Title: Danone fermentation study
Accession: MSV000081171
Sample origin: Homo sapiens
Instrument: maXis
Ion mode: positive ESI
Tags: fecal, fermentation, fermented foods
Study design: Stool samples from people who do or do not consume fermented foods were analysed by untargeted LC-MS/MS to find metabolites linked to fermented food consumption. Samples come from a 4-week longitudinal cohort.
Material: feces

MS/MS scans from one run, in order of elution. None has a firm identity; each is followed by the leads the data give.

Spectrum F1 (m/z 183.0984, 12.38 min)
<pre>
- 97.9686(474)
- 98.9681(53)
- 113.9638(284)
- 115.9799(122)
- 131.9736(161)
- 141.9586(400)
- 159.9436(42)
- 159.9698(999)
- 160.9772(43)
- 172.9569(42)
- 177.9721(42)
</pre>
Likely inorganic or metal-containing ion.

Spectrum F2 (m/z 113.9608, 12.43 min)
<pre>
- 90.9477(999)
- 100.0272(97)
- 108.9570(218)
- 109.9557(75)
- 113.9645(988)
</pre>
Likely inorganic or metal-containing ion. A better scan would help confirm this.

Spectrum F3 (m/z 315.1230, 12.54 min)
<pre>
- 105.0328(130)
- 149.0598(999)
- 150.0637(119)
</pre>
Likely Diethylene glycol dibenzoate, O=C(OCCOCCOC(=O)c1ccccc1)c1ccccc1 (C18H18O5, [M+H]+). A better scan would help confirm this.
Ranked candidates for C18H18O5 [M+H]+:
0.83 Diethylene glycol dibenzoate, O=C(OCCOCCOC(=O)c1ccccc1)c1ccccc1
0.17 none of these

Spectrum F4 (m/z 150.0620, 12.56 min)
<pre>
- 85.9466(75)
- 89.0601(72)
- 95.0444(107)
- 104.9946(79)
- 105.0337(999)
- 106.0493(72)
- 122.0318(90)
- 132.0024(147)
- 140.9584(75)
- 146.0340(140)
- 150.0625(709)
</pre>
Fragments with one fitting formula: 106.0493 C3H8NO3+.

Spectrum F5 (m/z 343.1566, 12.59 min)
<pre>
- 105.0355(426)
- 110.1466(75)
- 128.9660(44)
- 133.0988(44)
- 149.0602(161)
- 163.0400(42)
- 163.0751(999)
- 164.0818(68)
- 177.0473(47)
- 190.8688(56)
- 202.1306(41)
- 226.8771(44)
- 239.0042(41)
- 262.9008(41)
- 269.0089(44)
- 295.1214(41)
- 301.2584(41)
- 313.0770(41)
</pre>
Best ion formula, uncertain: C18H20FN4O2+.

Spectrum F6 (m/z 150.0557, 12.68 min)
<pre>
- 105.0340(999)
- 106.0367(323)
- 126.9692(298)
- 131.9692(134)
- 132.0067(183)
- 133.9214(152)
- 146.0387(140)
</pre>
Best ion formula, uncertain: C8H8NO2+. A better scan would help confirm this.

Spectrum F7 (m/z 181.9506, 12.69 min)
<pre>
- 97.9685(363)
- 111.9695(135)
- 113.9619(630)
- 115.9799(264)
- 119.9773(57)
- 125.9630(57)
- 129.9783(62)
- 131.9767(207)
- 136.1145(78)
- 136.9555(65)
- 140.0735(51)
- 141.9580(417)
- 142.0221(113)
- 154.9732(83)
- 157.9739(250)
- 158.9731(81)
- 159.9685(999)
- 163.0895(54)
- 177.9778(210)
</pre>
Likely inorganic or metal-containing ion.

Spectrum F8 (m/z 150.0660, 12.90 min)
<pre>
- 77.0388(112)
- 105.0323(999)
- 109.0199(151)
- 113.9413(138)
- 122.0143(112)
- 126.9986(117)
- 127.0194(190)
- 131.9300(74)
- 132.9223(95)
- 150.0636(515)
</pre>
Ion C7H8N3O+, likely [M+H]+ of C7H7N3O; structure open.
Ranked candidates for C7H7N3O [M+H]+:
0.20 2-azido-1-cyclopenta-2,4-dien-1-ylethanone, [N-]=[N+]=NCC(=O)C1C=CC=C1
0.09 6-diazocyclohexa-1,3-diene-1-carboxamide, [N-]=[N+]=C1CC=CC=C1C(N)=O
0.05 2-(3-azidoprop-1-enyl)furan, [N-]=[N+]=NCC=Cc1ccco1
0.66 none of these

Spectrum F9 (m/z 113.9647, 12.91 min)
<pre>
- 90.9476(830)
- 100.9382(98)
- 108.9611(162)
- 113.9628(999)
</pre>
Likely iron adduct ion: FeC2H4NO+.

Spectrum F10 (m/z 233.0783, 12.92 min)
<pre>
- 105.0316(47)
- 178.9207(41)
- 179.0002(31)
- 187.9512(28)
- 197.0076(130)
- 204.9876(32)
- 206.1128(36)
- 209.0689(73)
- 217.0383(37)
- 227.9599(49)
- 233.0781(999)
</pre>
Best ion formula, uncertain: C11H14NaO4+. A better scan would help confirm this.

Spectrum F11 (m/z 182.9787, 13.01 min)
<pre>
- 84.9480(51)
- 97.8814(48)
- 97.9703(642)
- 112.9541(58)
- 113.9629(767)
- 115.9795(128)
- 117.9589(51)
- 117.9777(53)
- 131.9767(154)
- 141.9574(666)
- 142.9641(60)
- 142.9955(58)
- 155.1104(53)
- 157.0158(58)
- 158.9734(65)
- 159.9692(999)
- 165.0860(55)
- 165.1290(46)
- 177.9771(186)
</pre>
Likely inorganic or metal-containing ion.
